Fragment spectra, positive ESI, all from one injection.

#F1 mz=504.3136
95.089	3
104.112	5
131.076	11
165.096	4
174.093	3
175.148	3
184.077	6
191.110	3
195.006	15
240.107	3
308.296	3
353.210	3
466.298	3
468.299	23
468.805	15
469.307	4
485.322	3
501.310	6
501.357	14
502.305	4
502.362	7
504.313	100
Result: Ion formula probably C25H47NO7P+. May be an in-source fragment. Elutes at 396 s.

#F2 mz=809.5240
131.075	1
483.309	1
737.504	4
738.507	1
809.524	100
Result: Likely formula C39H78O15 ([M+Na]+, ion C39H78NaO15+). Another ion of the same compound would help confirm this. Elutes at 397 s.

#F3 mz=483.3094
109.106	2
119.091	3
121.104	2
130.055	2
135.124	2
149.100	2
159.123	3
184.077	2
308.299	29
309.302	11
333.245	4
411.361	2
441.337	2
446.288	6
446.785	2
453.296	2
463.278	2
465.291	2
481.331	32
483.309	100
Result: Ion formula C28H44NaO5+; adduct and structure open. Another ion of the same compound would help confirm this. Elutes at 398 s.

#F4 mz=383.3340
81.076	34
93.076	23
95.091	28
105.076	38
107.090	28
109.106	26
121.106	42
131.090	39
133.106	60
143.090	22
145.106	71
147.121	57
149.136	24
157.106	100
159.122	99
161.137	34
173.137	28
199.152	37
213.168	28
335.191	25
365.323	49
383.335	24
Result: Ion formula C27H43O+; adduct and structure open. Some main peaks are unassigned, so the spectrum may be mixed. Elutes at 403 s.

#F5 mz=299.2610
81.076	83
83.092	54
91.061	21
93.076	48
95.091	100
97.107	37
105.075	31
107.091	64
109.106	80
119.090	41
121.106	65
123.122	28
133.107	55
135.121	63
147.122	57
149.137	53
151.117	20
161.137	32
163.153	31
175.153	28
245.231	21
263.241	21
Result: Ion formula C18H35O3+; adduct and structure open. Another ion of the same compound would help confirm this. Some main peaks are unassigned, so the spectrum may be mixed. Elutes at 405 s.

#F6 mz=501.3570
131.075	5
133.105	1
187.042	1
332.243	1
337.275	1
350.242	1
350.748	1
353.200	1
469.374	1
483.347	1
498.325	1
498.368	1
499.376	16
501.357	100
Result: Ion formula probably C29H50NaO5+. Another ion of the same compound would help confirm this. Elutes at 407 s.

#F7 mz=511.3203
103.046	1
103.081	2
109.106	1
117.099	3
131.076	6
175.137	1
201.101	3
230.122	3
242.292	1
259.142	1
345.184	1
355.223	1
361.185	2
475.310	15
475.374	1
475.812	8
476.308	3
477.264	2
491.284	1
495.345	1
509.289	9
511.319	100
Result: Ion formula probably C26H49NaO6P+. Another ion of the same compound would help confirm this. Elutes at 409 s.

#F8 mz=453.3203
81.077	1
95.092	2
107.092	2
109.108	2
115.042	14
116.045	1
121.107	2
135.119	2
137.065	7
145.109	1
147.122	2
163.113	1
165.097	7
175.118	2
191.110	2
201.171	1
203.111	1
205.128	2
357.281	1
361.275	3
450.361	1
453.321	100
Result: Ion formula C24H46NaO6+; adduct and structure open. A better scan would help confirm this. Elutes at 415 s.

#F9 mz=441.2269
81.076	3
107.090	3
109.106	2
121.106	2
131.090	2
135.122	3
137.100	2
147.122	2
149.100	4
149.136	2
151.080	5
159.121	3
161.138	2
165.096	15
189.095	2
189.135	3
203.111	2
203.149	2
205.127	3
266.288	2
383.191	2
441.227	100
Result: Ion formula C24H34NaO6+; adduct and structure open. A better scan would help confirm this. Elutes at 416 s.

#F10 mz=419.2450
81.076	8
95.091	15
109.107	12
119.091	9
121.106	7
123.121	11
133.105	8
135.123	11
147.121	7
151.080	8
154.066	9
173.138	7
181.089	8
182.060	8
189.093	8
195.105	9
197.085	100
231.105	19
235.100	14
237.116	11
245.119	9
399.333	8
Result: Ion formula probably C24H35O6+. A better scan would help confirm this. Some main peaks are unassigned, so the spectrum may be mixed. Elutes at 418 s.

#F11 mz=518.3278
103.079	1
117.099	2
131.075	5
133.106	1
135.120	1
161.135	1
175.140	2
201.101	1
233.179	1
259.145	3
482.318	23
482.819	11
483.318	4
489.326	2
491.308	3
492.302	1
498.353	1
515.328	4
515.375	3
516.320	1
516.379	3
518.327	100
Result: Ion formula probably C26H49NO7P+. A better scan would help confirm this. Elutes at 422 s.

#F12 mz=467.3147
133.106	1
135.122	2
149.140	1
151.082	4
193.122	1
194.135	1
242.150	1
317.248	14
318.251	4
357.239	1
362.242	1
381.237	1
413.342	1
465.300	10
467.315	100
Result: Ion formula probably C28H44NaO4+. A better scan would help confirm this. Elutes at 435 s.

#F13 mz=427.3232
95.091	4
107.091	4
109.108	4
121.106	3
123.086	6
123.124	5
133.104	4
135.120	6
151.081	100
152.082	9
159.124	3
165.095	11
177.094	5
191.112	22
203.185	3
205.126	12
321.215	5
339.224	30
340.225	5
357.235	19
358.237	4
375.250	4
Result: Likely formula C28H42O3 ([M+H]+, ion C28H43O3+). Some main peaks are unassigned, so the spectrum may be mixed. Elutes at 435 s.

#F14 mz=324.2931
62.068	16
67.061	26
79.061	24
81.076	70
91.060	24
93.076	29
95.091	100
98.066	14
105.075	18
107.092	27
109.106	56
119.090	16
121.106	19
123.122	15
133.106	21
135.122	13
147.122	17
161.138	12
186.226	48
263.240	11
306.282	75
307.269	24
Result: Ion formula C20H38NO2+; adduct and structure open. A better scan would help confirm this. Some main peaks are unassigned, so the spectrum may be mixed. Elutes at 435 s.

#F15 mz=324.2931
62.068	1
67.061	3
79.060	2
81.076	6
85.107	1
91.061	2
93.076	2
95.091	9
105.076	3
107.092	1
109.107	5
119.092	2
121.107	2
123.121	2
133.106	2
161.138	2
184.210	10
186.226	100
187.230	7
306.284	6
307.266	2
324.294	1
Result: Ion formula C20H38NO2+; adduct and structure open. Some main peaks are unassigned, so the spectrum may be mixed. Elutes at 437 s.

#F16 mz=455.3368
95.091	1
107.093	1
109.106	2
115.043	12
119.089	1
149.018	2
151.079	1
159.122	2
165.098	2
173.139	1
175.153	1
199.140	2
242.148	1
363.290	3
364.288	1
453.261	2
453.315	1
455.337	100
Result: Ion formula probably C24H48NaO6+. Elutes at 437 s.

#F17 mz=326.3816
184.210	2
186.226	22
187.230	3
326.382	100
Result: Ion formula C22H48N+; adduct and structure open. A better scan would help confirm this. Elutes at 440 s.

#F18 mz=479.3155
89.067	2
133.092	3
135.118	2	C10H15+
149.137	2
165.094	7
191.106	2
205.125	3	C13H17O2+
326.188	2
327.198	12
328.201	2
395.256	6	C24H36NaO3+ (loss of C5H8O)
461.302	4	C29H42NaO3+ (loss of H2O)
479.316	100	precursor
Result: Likely formula C29H44O4 ([M+Na]+, ion C29H44NaO4+). Elutes at 458 s.
Ranked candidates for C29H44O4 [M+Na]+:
CC(C)=CC(O)C(O)C(C)=CCCC(C)=CCCC1(C)CCc2c(C)c(O)c(C)c(C)c2O1 (in silico): 8%
CC(=CCCC(C)=CCCC1(C)CCc2c(C)c(O)c(C)c(C)c2O1)CCC=C(CO)CO: 4%
something else: 88%

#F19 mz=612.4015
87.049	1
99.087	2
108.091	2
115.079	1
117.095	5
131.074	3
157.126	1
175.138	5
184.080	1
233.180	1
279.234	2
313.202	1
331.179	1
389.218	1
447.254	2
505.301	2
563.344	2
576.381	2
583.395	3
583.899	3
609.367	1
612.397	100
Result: Mass differences fit 2 H2O to 576.381. Elutes at 481 s.

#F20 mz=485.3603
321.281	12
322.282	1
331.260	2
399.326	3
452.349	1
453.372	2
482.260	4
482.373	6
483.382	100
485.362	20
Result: Ion formula probably C29H50NaO4+. Another ion of the same compound would help confirm this. Some main peaks are unassigned, so the spectrum may be mixed. Elutes at 486 s.

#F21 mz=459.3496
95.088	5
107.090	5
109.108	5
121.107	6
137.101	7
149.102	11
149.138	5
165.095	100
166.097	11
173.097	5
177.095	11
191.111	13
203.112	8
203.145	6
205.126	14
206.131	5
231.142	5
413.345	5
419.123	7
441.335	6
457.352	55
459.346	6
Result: Ion formula C29H47O4+; adduct and structure open. A better scan would help confirm this. Some main peaks are unassigned, so the spectrum may be mixed. Elutes at 486 s.

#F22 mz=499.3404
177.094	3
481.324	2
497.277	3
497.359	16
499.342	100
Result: Ion formula probably C29H48NaO5+. A better scan would help confirm this. Elutes at 487 s.

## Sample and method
Source: Mus musculus
Instrument: impact
Study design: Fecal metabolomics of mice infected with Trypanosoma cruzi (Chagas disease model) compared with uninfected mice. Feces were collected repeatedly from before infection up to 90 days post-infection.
Run details: treatment: uninfected control; method: LC-MS C18 positive ESI, maXis Impact; extract: 50% methanol; health: healthy; time: day 7 post-infection; material: feces; latitude and longitude as deposited: 32.84 N, 117.26 W; infection phase: post
Repository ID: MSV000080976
